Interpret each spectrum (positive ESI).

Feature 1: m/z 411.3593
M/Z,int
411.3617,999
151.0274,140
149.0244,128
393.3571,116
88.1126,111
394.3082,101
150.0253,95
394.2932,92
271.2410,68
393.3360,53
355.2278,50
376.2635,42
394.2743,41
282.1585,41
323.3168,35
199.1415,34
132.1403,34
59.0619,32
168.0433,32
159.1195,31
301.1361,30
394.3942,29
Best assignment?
By mass alone: 88.1126 C5H14N+. Formula: undetermined. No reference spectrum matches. It comes off at 238 s.

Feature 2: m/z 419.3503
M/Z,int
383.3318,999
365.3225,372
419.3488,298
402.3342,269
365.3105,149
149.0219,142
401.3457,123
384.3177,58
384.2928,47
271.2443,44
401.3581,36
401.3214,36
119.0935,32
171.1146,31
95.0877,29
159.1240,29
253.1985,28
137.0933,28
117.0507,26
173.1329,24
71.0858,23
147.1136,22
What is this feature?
Ion C27H47O3+, likely [M+H]+ of C27H46O3; structure open. It comes off at 242 s.

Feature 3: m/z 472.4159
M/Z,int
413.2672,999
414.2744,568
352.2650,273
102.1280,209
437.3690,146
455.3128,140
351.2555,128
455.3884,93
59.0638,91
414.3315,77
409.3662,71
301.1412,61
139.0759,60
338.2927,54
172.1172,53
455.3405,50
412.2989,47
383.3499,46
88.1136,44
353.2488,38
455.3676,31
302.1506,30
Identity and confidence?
By mass alone: 139.0759 C8H11O2+, 102.1280 C6H16N+. Formula: undetermined. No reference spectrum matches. It comes off at 253 s.

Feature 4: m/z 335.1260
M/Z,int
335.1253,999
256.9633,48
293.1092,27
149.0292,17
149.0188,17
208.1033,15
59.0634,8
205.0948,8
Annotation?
Ion formula probably C19H20NaO4+. This ion alone may not settle the call. It comes off at 265 s.

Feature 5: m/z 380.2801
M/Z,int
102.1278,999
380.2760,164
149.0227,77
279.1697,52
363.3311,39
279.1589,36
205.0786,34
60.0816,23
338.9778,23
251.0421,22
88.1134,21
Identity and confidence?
Ranked ion formulas (unconfirmed): C22H38NO4+ 0.60. Top candidate: [M+H]+ of C22H37NO4. Under C22H38NO4+: peaks explained: 149.0227 C8H5O3+, 102.1278 C6H16N+. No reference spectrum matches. It comes off at 267 s.

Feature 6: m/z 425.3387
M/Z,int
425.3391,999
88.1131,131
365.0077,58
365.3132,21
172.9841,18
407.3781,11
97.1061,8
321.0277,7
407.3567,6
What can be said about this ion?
The ion is C27H46NaO2+. This ion alone may not settle the call. It comes off at 273 s.

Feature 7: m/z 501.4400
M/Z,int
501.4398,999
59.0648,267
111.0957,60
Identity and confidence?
Ion formula probably C32H57N2O2+. This ion alone may not settle the call. It comes off at 280 s.

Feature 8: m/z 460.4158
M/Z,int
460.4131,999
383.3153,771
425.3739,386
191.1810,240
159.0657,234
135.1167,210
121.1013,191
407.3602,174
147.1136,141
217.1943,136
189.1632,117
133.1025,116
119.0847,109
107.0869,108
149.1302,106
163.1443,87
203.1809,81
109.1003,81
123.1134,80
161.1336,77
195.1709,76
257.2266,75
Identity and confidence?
The ion is C30H54NO2+. This scan alone may not settle the call. It comes off at 282 s.

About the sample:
Run details: method: positive mode QTOF; run type: pooled QC
Study: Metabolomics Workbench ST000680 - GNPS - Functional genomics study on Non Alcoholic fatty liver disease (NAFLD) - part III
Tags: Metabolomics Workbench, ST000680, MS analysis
